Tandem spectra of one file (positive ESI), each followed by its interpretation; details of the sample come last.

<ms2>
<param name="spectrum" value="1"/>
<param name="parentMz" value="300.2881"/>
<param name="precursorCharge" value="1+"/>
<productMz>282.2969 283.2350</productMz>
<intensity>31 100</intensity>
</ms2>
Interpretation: The ion is C18H38NO2+. Some main peaks are unassigned, so the spectrum may be mixed. Observed at 21.7 min.

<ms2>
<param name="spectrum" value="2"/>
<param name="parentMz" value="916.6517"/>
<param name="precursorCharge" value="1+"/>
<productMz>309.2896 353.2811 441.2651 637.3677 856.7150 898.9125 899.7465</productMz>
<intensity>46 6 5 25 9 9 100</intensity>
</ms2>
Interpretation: Best ion formula, uncertain: C46H94NO16+. This scan alone may not settle the call. Some main peaks are unassigned, so the spectrum may be mixed. Observed at 22.0 min.

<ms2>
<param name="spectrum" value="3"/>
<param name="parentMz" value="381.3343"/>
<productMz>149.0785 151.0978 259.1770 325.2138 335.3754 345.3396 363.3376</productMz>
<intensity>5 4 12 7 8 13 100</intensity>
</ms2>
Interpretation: The ion is C24H45O3+. This scan alone may not settle the call. Some main peaks are unassigned, so the spectrum may be mixed. Observed at 22.0 min.

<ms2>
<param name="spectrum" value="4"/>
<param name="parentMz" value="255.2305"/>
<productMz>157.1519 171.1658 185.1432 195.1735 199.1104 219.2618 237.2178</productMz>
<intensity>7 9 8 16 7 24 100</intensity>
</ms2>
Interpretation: Ion C16H31O2+, likely [M+H]+ of C16H30O2; structure open. Observed at 22.0 min.

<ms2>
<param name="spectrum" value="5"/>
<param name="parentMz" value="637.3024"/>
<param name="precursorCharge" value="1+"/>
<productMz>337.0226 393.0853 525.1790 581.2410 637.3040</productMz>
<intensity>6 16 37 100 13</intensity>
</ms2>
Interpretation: Neutral losses: C4H8 to 581.2410. Ranked ion formulas (unconfirmed): C29H49O15+ (96% of fragment height); C28H46N4NaO11+ (100% of fragment height). The first would be C29H48O15 as [M+H]+. Assuming C29H49O15+: fragment formulas: 581.2410 C25H41O15+, 525.1790 C21H33O15+, 393.0853 C11H21O15+, 337.0226 C7H13O15+. Observed at 22.0 min.

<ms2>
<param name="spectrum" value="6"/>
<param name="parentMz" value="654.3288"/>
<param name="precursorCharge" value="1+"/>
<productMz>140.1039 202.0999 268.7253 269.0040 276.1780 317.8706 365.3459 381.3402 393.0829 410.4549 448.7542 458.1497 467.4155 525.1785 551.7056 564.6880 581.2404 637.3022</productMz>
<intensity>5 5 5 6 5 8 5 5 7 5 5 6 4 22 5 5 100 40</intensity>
<assignment>"" "" "" "" "" "" "" "" "" "" "" "" "" "C25H35O8P2+" "" "" "C29H43O8P2+ loss of C4H11N" "C33H51O8P2+ loss of NH3"</assignment>
</ms2>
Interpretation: Best ion formula, uncertain: C33H54NO8P2+. The call may need more than this one scan. (p = 0.65). Observed at 22.1 min.
Ranked candidates for C33H50O8P2 [M+NH4]+: CC(C)(C)c1ccc(OP2(=O)OCC3(CO2)COP(=O)(Oc2ccc(C(C)(C)C)cc2C(C)(C)C)OC3)c(C(C)(C)C)c1 (34%); other (66%)

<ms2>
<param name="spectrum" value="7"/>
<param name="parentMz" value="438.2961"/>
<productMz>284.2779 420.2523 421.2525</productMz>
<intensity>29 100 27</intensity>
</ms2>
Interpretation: The ion is C21H45NO6P+. This scan alone may not settle the call. Some main peaks are unassigned, so the spectrum may be mixed. Observed at 22.2 min.

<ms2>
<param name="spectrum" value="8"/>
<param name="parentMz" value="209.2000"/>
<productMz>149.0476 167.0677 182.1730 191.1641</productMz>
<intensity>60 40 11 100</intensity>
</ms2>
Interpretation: The ion is C13H25N2+. This scan alone may not settle the call. Some main peaks are unassigned, so the spectrum may be mixed. Observed at 22.2 min.

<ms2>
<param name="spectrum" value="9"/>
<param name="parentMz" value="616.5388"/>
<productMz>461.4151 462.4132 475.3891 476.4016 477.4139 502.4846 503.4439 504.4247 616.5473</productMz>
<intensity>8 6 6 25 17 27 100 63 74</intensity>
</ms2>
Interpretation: Reads as inorganic or metal-containing ion. This scan alone may not settle the call. (p = 0.78). Observed at 22.3 min.

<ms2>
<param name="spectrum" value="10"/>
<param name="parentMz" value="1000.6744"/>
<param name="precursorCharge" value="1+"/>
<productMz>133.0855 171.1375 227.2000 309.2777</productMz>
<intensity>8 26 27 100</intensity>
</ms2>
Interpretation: Low-mass fragments fit 171.1375 C10H19O2+, 133.0855 C6H13O3+. Observed at 22.3 min.

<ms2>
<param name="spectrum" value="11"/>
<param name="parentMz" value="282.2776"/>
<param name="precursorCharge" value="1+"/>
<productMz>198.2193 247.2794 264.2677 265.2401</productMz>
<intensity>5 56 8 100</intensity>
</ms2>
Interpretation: The ion is C18H36NO+. Observed at 22.4 min.

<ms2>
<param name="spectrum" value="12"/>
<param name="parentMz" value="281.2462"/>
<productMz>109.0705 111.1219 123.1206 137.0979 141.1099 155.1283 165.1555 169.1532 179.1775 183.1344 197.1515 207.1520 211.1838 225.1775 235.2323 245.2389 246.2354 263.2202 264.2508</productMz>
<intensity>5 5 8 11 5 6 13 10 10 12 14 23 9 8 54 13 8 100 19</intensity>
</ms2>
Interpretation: Best ion formula, uncertain: C18H33O2+. This scan alone may not settle the call. Some main peaks are unassigned, so the spectrum may be mixed. Observed at 22.4 min.

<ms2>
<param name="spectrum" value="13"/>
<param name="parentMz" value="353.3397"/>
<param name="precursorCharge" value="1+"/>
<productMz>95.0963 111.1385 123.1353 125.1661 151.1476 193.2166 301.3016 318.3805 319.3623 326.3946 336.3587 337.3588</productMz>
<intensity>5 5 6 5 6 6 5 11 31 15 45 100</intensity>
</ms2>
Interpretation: Best ion formula, uncertain: C23H45O2+. This scan alone may not settle the call. Some main peaks are unassigned, so the spectrum may be mixed. Observed at 22.6 min.

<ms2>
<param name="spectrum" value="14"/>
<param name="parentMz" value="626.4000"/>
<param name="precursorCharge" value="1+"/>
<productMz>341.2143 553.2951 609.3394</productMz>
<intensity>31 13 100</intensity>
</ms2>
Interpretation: The ion is C37H56NO7+. This scan alone may not settle the call. Some main peaks are unassigned, so the spectrum may be mixed. Observed at 22.6 min.

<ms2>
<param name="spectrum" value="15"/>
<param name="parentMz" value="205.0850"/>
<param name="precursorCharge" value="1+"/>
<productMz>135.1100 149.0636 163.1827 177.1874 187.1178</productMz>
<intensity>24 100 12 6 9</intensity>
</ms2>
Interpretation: Best ion formula, uncertain: C12H13O3+. Some main peaks are unassigned, so the spectrum may be mixed. Observed at 22.6 min.

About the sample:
Species: Homo sapiens
Instrument: LTQ Orbitrap Velos
Treatment: icMERS-CoV infection
Material: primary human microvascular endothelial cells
Time: 24 h
Extract: MPLEx chloroform phase (lipids)
Method: lipidomics, positive mode, HSS T3 column, LTQ Orbitrap Velos
Study: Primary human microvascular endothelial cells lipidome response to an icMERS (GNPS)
Keywords: omics, lipidomics, MERS-CoV
